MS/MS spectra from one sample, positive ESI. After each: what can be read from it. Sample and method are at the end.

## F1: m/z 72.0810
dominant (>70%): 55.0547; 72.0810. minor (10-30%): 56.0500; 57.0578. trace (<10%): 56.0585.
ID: C4H10N+; most likely C4H9N as [M+H]+. No structure assigned. A better scan would help confirm this. Confidence 0.81. RT 307 s.
Fragment ions: 72.0810: C4H10N+ precursor; 56.0500: C3H6N+ (CH4 lost); 55.0547: C4H7+ (NH3 lost)

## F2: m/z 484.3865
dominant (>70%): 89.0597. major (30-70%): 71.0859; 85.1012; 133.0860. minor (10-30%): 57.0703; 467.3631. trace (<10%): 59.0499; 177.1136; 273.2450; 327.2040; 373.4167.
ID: Tentatively CCCCCCCCCCOCCOCCOCCOCCOCCOCCOCCO or a related isomer (C24H50O8, [M+NH4]+). Confidence 0.67. RT 309 s.
Chance of each structure for C24H50O8 [M+NH4]+: CCCCCCCCCCOCCOCCOCCOCCOCCOCCOCCO (0.67); none of these (0.33)
Fragment ions: 327.2040: C14H31O8+; 177.1136: C8H17O4+; 133.0860: C6H13O3+; 89.0597: C4H9O2+; 85.1012: C6H13+; 71.0859: C5H11+; 59.0499: C3H7O+; 57.0703: C4H9+

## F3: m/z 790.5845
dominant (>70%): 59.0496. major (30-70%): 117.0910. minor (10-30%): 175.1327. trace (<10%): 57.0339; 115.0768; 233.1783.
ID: Likely CC(O)COC(C)COC(C)COC(C)COC(C)COC(C)COC(C)COC(C)COC(C)COC(C)COC(C)COC(C)COC(C)CO (C39H80O14, [M+NH4]+). Confidence 0.77. RT 309 s.
Chance of each structure for C39H80O14 [M+NH4]+: CC(O)COC(C)COC(C)COC(C)COC(C)COC(C)COC(C)COC(C)COC(C)COC(C)COC(C)COC(C)COC(C)CO (0.77); none of these (0.23)
Fragment ions: 175.1327: C9H19O3+; 117.0910: C6H13O2+; 115.0768: C6H11O2+; 59.0496: C3H7O+; 57.0339: C3H5O+

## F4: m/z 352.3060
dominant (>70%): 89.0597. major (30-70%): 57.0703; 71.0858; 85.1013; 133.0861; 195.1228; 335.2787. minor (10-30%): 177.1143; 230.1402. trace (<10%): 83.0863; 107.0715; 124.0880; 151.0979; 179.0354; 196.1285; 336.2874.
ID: Tentatively 2-[2-[2-(2-decoxyethoxy)ethoxy]ethoxy]ethanol, CCCCCCCCCCOCCOCCOCCOCCO or a related isomer (C18H38O5, [M+NH4]+). Class: Organooxygen compounds. Confidence 0.59. RT 310 s.
Chance of each structure for C18H38O5 [M+NH4]+: 2-[2-[2-(2-decoxyethoxy)ethoxy]ethoxy]ethanol, CCCCCCCCCCOCCOCCOCCOCCO (0.59); 2-[2-[2-[2-(8-methylnonoxy)ethoxy]ethoxy]ethoxy]ethanol, CC(C)CCCCCCCOCCOCCOCCOCCO (0.07); none of these (0.34)
Fragment ions: 335.2787: C18H39O5+ (NH3 lost); 195.1228: C8H19O5+; 151.0979: C6H15O4+; 107.0715: C4H11O3+; 85.1013: C6H13+; 83.0863: C6H11+; 71.0858: C5H11+; 57.0703: C4H9+

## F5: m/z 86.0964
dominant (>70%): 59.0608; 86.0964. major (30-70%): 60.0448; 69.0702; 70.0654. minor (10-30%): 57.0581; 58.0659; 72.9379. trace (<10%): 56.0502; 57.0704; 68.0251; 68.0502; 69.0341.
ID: C5H12N+; most likely C5H11N as [M+H]+. No structure assigned. Confidence 0.98. RT 310 s.
Chance of each structure for C5H11N [M+H]+: Cyclopentylamine, NC1CCCC1 (0.38); Piperidine, C1CCNCC1 (0.11); none of these (0.51)
Fragment ions: 86.0964: C5H12N+ precursor; 70.0654: C4H8N+ (CH4 lost); 69.0702: C5H9+ (NH3 lost); 58.0659: C3H8N+ (C2H4 lost); 57.0704: C4H9+ (CH3N lost); 56.0502: C3H6N+ (C2H6 lost)

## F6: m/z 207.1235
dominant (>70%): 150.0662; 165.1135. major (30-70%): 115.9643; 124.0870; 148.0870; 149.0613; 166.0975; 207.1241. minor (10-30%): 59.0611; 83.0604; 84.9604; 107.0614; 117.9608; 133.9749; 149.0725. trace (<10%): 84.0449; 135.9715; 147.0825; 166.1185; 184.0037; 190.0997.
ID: Tentative composition C10H15N4O+. Confidence 0.88. RT 312 s.
Fragment ions: 207.1241: C10H15N4O+ precursor; 166.0975: C8H12N3O+ (C2H3N lost); 165.1135: C8H13N4+ (C2H2O lost); 150.0662: C7H8N3O+ (C3H7N lost); 149.0725: C8H9N2O+ (C2H6N2 lost); 148.0870: C8H10N3+ (C2H5NO lost); 124.0870: C6H10N3+ (C4H5NO lost); 107.0614: C6H7N2+; 84.0449: C4H6NO+; 83.0604: C4H7N2+; 59.0611: C2H7N2+

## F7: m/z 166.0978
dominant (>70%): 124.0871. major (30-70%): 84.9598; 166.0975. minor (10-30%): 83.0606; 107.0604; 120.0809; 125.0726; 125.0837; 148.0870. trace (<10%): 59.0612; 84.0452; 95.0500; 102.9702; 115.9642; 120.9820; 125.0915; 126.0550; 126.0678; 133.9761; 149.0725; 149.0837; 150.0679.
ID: C8H12N3O+; most likely C8H11N3O as [M+H]+. No structure assigned. Confidence 0.84. RT 314 s.
Chance of each structure for C8H11N3O [M+H]+: N-(2,5-dimethylpyrimidin-4-yl)acetamide, CC(=O)Nc1nc(C)ncc1C (in silico) (0.09); CC(=O)Nc1cnc(C)nc1C (in silico) (0.04); CC(=O)Nc1nc(C)cnc1C (in silico) (0.04); none of these (0.83)
Fragment ions: 166.0975: C8H12N3O+ precursor; 149.0725: C8H9N2O+ (NH3 lost); 148.0870: C8H10N3+ (H2O lost); 126.0678: C5H8N3O+ (C3H4 lost); 124.0871: C6H10N3+ (C2H2O lost); 107.0604: C6H7N2+ (C2H5NO lost); 95.0500: C6H7O+ (C2H5N3 lost); 84.0452: C4H6NO+ (C4H6N2 lost); 83.0606: C4H7N2+ (C4H5NO lost); 59.0612: C2H7N2+

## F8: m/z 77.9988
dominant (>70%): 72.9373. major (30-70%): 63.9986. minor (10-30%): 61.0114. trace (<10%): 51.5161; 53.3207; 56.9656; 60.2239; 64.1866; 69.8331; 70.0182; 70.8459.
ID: Likely inorganic or metal-containing ion. A better scan would help confirm this. Confidence 0.77. RT 314 s.

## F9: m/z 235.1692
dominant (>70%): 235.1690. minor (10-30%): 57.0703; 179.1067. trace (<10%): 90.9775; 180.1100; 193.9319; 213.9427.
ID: Likely 3,5-Ditert-butyl-4-hydroxybenzaldehyde, CC(C)(C)c1cc(C=O)cc(C(C)(C)C)c1O (C15H22O2, [M+H]+). Confidence 0.86. RT 315 s.
Chance of each structure for C15H22O2 [M+H]+: 3,5-Ditert-butyl-4-hydroxybenzaldehyde, CC(C)(C)c1cc(C=O)cc(C(C)(C)C)c1O (0.86); 3,5-Di-tert-butylsalicylaldehyde, CC(C)(C)c1cc(C=O)c(O)c(C(C)(C)C)c1 (0.06); none of these (0.08)
Fragment ions: 235.1690: C15H23O2+ precursor; 179.1067: C11H15O2+ (C4H8 lost); 57.0703: C4H9+

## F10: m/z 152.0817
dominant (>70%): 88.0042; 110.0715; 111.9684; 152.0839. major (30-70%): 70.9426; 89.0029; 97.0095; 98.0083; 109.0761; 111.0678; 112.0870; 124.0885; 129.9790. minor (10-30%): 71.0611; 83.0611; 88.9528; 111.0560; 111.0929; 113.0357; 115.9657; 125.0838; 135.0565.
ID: Neutral losses: C2H2O to 110.0715, HNCO to 109.0761. Fragments with one fitting formula: 111.0560 C5H7N2O+, 109.0761 C6H9N2+, 83.0611 C4H7N2+, 71.0611 C3H7N2+. No confident formula. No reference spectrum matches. RT 315 s.

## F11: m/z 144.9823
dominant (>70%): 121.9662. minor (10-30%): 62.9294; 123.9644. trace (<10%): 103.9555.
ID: Likely inorganic or metal-containing ion. Confidence 0.80. RT 316 s.

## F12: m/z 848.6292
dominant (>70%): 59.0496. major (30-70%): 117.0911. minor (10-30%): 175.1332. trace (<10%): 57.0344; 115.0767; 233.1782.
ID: Likely CC(O)COC(C)COC(C)COC(C)COC(C)COC(C)COC(C)COC(C)COC(C)COC(C)COC(C)COC(C)COC(C)COC(C)CO (C42H86O15, [M+NH4]+). Class: Organooxygen compounds. Confidence 0.80. RT 316 s.
Chance of each structure for C42H86O15 [M+NH4]+: CC(O)COC(C)COC(C)COC(C)COC(C)COC(C)COC(C)COC(C)COC(C)COC(C)COC(C)COC(C)COC(C)COC(C)CO (0.80); none of these (0.20)
Fragment ions: 175.1332: C9H19O3+; 117.0911: C6H13O2+; 115.0767: C6H11O2+; 59.0496: C3H7O+; 57.0344: C3H5O+

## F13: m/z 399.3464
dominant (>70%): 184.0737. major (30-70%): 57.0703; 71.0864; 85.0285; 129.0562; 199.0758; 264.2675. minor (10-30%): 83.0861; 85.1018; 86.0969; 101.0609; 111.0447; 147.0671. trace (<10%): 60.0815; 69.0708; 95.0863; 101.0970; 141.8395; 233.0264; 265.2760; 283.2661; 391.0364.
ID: Fragments with one fitting formula: 101.0609 C5H9O2+, 95.0863 C7H11+, 86.0969 C5H12N+, 85.1018 C6H13+, 85.0285 C4H5O2+, 83.0861 C6H11+, 71.0864 C5H11+, 69.0708 C5H9+, 60.0815 C3H10N+, 57.0703 C4H9+. Commonly read as 85.0285 (the acylcarnitine marker), though other structures fit. No confident formula. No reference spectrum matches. RT 317 s.

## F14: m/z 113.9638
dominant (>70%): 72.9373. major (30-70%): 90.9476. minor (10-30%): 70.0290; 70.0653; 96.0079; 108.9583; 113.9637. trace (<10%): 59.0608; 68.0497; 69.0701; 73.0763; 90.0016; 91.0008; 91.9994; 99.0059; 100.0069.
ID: Probably not a sample metabolite as such: iron adduct ion, FeC2H4NO+. A better scan would help confirm this. Confidence 0.95. RT 317 s.

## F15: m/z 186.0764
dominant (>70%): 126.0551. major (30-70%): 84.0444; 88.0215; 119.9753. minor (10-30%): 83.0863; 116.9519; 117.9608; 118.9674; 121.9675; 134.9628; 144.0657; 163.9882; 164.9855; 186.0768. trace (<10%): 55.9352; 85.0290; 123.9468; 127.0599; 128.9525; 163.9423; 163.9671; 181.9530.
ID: Composition C8H12NO4+; not identified further. RT 318 s.

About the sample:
Instrument: Q-Exactive
Sample: run type: blank
Dataset: Mouse Fecal Metabolites
